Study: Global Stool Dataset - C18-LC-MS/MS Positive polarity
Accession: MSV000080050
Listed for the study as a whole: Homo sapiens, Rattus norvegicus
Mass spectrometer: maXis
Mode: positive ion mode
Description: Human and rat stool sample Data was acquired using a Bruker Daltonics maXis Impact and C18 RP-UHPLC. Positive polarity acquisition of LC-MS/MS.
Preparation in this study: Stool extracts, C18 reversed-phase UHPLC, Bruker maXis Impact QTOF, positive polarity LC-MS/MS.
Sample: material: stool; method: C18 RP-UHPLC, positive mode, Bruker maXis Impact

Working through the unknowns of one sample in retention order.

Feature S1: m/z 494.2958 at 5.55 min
396.3281 (475, C27H42NO+), 397.3305 (117), 414.3388 (999, C27H44NO2+), 415.3417 (254), 494.2949 (141, C27H44NO5S+ precursor)
-> C27H44NO5S+; most likely C27H43NO5S as [M+H]+. No structure assigned.

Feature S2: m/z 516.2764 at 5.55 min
98.0963 (26, C6H12N+), 126.0906 (42, C7H12NO+), 150.0908 (30, C9H12NO+), 162.0917 (33, C10H12NO+), 166.0861 (54, C9H12NO2+), 168.0666 (29, C8H10NO3+), 168.1022 (69, C9H14NO2+), 176.1074 (28, C11H14NO+), 180.1022 (342), 181.1054 (67), 206.0810 (36, C11H12NO3+), 206.1173 (168, C12H16NO2+), 207.1238 (26, C9H19O5+), 208.0968 (30, C11H14NO3+), 213.1221 (107), 293.1846 (36, C19H26NaO+), 301.1557 (42), 331.1657 (27), 373.1765 (56), 375.1929 (162, C20H32NaO3S+), 376.1942 (42), 389.1725 (44, C20H30NaO4S+), 390.1681 (28, C19H29NNaO4S+), 392.1656 (28), 396.3277 (359), 397.3297 (110), 498.2549 (34), 516.2772 (999, C27H43NNaO5S+ precursor)
-> Best ion formula, uncertain: C27H43NNaO5S+. Another ion of the same compound would help confirm this.

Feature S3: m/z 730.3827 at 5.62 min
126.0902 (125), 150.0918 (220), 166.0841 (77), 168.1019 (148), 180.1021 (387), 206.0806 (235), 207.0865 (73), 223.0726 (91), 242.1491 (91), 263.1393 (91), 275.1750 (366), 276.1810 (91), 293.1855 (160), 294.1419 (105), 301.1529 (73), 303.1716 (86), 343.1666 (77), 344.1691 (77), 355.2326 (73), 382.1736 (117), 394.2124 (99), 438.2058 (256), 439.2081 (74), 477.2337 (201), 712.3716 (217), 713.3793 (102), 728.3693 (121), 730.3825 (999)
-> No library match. Formula candidates: C45H52N3O6+ (100% of fragment height). Neutral losses: H2O to 712.3716.

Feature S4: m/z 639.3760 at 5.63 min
126.0936 (62), 168.1013 (60, C9H14NO2+), 180.1012 (362), 181.1053 (56), 194.1175 (70, C11H16NO2+), 220.0974 (43, C12H14NO3+), 289.1574 (47, C21H21O+), 295.1659 (255, C15H23N2O4+), 296.1658 (44, C19H22NO2+), 299.1402 (47), 301.1540 (200, C17H21N2O3+), 303.1714 (145), 305.1877 (59), 343.1642 (359, C19H23N2O4+), 344.1726 (553), 345.1764 (119), 347.1606 (47), 466.2310 (50, C26H32N3O5+), 468.2495 (999, C26H34N3O5+), 469.2532 (299), 470.2589 (50), 512.2399 (44, C27H34N3O7+), 514.2912 (44), 593.3337 (574, C33H45N4O6+), 594.3365 (287), 595.3403 (73), 637.3245 (86), 639.3770 (82, C35H51N4O7+ precursor)
-> C35H51N4O7+; most likely C35H50N4O7 as [M+H]+. No structure assigned. Likely class: Tetrapyrroles and derivatives. A better scan would help confirm this.

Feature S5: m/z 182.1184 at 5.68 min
57.9098 (81), 85.9516 (53), 87.0775 (70), 94.0634 (104), 97.9771 (69), 100.9346 (54), 106.0654 (306, C7H8N+), 107.0734 (350), 108.0814 (434, C7H10N+), 109.0865 (133), 117.0886 (64), 120.0797 (148, C8H10N+), 121.0883 (70), 122.0968 (999, C8H12N+), 123.0994 (94), 127.0048 (58), 133.9966 (53), 136.0128 (62), 154.0116 (58), 155.0318 (65), 162.0911 (58), 163.0963 (56), 164.0380 (70), 164.1085 (87), 166.0542 (55), 179.0365 (55), 180.1008 (64), 182.1187 (90, C10H16NO2+ precursor)
-> C10H16NO2+; most likely C10H15NO2 as [M+H]+. No structure assigned.

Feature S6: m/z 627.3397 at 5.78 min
126.0922 (40, C7H12NO+), 150.0914 (42, C9H12NO+), 168.1028 (46, C9H14NO2+), 180.1027 (249), 194.1182 (96, C11H16NO2+), 289.1538 (59, C16H21N2O3+), 301.1533 (49, C17H21N2O3+), 303.1702 (124, C17H23N2O3+), 327.1302 (59, C13H19N4O6+), 344.1704 (49, C16H26NO7+), 359.1602 (93), 361.1755 (67, C19H25N2O5+), 363.1550 (70, C18H23N2O6+), 377.1715 (999), 378.1748 (198), 379.1764 (43), 466.2333 (215), 467.2369 (88), 468.2473 (57, C26H34N3O5+), 484.2447 (176), 485.2461 (84), 502.2562 (453), 503.2567 (154), 591.3151 (66, C33H43N4O6+), 627.3411 (44, C33H47N4O8+ precursor)
-> C33H47N4O8+; most likely C33H46N4O8 as [M+H]+. No structure assigned. Likely class: Tetrapyrroles and derivatives.

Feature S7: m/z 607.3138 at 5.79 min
124.0755 (50, C7H10NO+), 180.1022 (999), 181.1053 (101), 303.1704 (461, C17H23N2O3+), 304.1736 (92), 317.1491 (68, C17H21N2O4+)
-> C33H43N4O7+; most likely C33H42N4O7 as [M+H]+. No structure assigned. Likely class: Tetrapyrroles and derivatives.

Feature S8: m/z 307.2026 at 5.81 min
108.0809 (48, C7H10N+), 122.0969 (865, C8H12N+), 123.1005 (66), 126.0915 (46, C7H12NO+), 136.1124 (47, C9H14N+), 164.1070 (160, C10H14NO+), 180.1013 (58), 182.1180 (999, C10H16NO2+), 183.1206 (92), 247.1803 (171, C15H23N2O+)
-> Best ion formula, uncertain: C17H27N2O3+.

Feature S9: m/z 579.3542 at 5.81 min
126.0912 (55, C7H12NO+), 128.0726 (41), 166.0856 (49, C9H12NO2+), 168.1014 (96, C9H14NO2+), 180.1024 (416), 181.1075 (61), 225.1369 (46, C15H17N2+), 271.1454 (86), 272.1518 (249), 273.1549 (57), 289.1761 (40, C13H25N2O5+), 297.1600 (452, C18H21N2O2+), 298.1670 (990), 299.1717 (290), 300.1746 (42), 303.1682 (57), 329.1848 (63, C19H25N2O3+), 330.1922 (61), 422.2447 (821), 423.2491 (302), 424.2529 (111), 456.2872 (44), 547.3271 (999, C32H43N4O4+), 548.3310 (374), 577.3339 (117), 579.3508 (150, C33H47N4O5+ precursor)
-> Best ion formula, uncertain: C33H47N4O5+.

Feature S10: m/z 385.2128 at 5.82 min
126.0885 (229), 133.1001 (256, C10H13+), 135.1187 (177), 145.0996 (166, C11H13+), 147.1172 (189, C11H15+), 148.0738 (198), 149.0998 (149), 158.0940 (330), 161.0981 (188), 166.0852 (193, C9H12NO2+), 168.1015 (243, C9H14NO2+), 173.0968 (156, C12H13O+), 180.1015 (546), 185.1413 (156), 187.1156 (209), 197.1351 (155), 201.1267 (230, C14H17O+), 213.1675 (178), 214.1195 (193), 260.1292 (999, C15H18NO3+), 261.1299 (285), 262.1349 (170), 273.1844 (180, C18H25O2+), 281.0906 (174), 303.1709 (193, C17H23N2O3+), 345.1801 (219, C19H25N2O4+), 370.1698 (165), 371.1667 (168)
-> Best ion formula, uncertain: C22H29N2O4+. A better scan would help confirm this.

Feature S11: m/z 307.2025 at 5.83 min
122.0967 (895, C8H12N+), 123.1004 (65), 126.0913 (64, C7H12NO+), 136.1120 (54, C9H14N+), 164.1069 (200, C10H14NO+), 180.1021 (53), 182.1175 (999, C10H16NO2+), 183.1208 (125), 247.1804 (142, C15H23N2O+)
-> Best ion formula, uncertain: C17H27N2O3+.

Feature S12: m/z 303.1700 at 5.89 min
107.0813 (66, C3H11N2O2+), 120.0792 (211, C8H10N+), 121.0867 (68, C5H13O3+), 122.0641 (92), 122.0969 (183, C8H12N+), 124.0754 (97, C7H10NO+), 132.0773 (63), 134.0970 (200, C9H12N+), 136.0757 (350, C8H10NO+), 137.0748 (54), 138.0901 (177, C8H12NO+), 161.1334 (65, C12H17+), 162.0896 (104, C10H12NO+), 164.0705 (476, C9H10NO2+), 164.1072 (94, C10H14NO+), 165.0766 (56), 166.0865 (74, C9H12NO2+), 168.0990 (61), 179.0920 (157), 180.1011 (999), 181.1059 (139), 182.0815 (140, C9H12NO3+), 182.1164 (66, C10H16NO2+), 205.0660 (60), 245.1657 (101, C15H21N2O+), 261.1065 (57), 272.0905 (57), 287.1307 (52)
-> Best ion formula, uncertain: C17H23N2O3+. A better scan would help confirm this.

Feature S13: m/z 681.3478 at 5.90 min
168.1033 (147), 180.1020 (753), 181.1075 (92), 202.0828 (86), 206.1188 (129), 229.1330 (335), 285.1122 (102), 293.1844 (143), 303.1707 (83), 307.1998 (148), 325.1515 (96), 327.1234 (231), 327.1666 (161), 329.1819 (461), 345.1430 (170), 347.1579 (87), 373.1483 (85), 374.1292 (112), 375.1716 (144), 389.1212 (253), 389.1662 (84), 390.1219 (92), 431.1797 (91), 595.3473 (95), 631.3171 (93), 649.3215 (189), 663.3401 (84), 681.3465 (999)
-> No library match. Formula candidates: C36H49N4O9+ (100% of fragment height). Neutral losses: H2O to 663.3401, CH4O to 649.3215, C3H2O3 to 595.3473. By mass alone: 168.1033 C9H14NO2+.

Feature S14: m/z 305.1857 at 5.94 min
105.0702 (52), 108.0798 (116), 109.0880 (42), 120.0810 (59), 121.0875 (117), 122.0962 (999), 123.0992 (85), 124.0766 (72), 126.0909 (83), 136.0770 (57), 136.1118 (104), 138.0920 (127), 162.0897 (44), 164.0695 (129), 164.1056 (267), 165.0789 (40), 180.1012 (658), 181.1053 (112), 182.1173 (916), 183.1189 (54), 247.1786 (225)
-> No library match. Formula candidates: C17H25N2O3+ (89% of fragment height). The first would be C17H24N2O3 as [M+H]+. Assuming C17H25N2O3+: assigned ions: 247.1786 C15H23N2O+, 182.1173 C10H16NO2+, 164.1056 C10H14NO+, 164.0695 C9H10NO2+, 162.0897 C10H12NO+, 138.0920 C8H12NO+, 136.1118 C9H14N+, 136.0770 C8H10NO+, 126.0909 C7H12NO+, 124.0766 C7H10NO+, 122.0962 C8H12N+, 120.0810 C8H10N+, 108.0798 C7H10N+, 105.0702 C8H9+.

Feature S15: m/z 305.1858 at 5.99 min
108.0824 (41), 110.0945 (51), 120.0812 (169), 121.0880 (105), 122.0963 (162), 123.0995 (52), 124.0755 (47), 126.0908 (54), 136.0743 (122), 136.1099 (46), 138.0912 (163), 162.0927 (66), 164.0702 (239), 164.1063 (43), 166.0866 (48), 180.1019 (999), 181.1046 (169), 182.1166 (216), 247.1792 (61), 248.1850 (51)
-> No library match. Formula candidates: C17H25N2O3+ (78% of fragment height). By mass alone: 122.0963 C8H12N+, 120.0812 C8H10N+. Possible markers: 120.0812 (phenylalanine immonium).

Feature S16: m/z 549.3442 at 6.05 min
299.1759 (468, C18H23N2O2+), 300.1836 (999), 301.1865 (169), 424.2592 (96), 425.2668 (144, C27H37O4+), 426.2710 (47), 549.3447 (218, C32H45N4O4+ precursor)
-> C32H45N4O4+; most likely C32H44N4O4 as [M+H]+. No structure assigned. Likely class: Tetrapyrroles and derivatives. A better scan would help confirm this.

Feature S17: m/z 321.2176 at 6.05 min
108.0797 (41, C7H10N+), 126.0903 (42, C7H12NO+), 136.1119 (873, C9H14N+), 137.1149 (80), 178.1226 (115, C11H16NO+), 196.1331 (999, C11H18NO2+), 197.1353 (113), 261.1953 (157, C16H25N2O+)
-> Best ion formula, uncertain: C18H29N2O3+.

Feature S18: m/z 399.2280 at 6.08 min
107.0495 (307, C7H7O+), 108.0808 (200, C7H10N+), 150.0910 (171, C9H12NO+), 166.0846 (47, C9H12NO2+), 168.1021 (999, C9H14NO2+), 169.1052 (162), 214.1234 (45, C14H16NO+), 233.1653 (53, C14H21N2O+), 274.1424 (161, C16H20NO3+), 275.1746 (105, C16H23N2O2+), 293.1861 (105, C16H25N2O3+)
-> C23H31N2O4+; most likely C23H30N2O4 as [M+H]+. No structure assigned.

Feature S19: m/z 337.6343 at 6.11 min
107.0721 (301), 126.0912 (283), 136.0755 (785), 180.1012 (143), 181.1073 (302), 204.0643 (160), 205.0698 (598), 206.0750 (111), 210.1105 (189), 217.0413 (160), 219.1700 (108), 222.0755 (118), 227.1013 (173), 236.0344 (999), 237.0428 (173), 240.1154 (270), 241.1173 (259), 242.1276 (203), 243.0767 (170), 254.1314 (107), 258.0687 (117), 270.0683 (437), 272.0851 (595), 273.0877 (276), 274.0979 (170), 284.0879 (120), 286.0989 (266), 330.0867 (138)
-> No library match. No formula scored well.
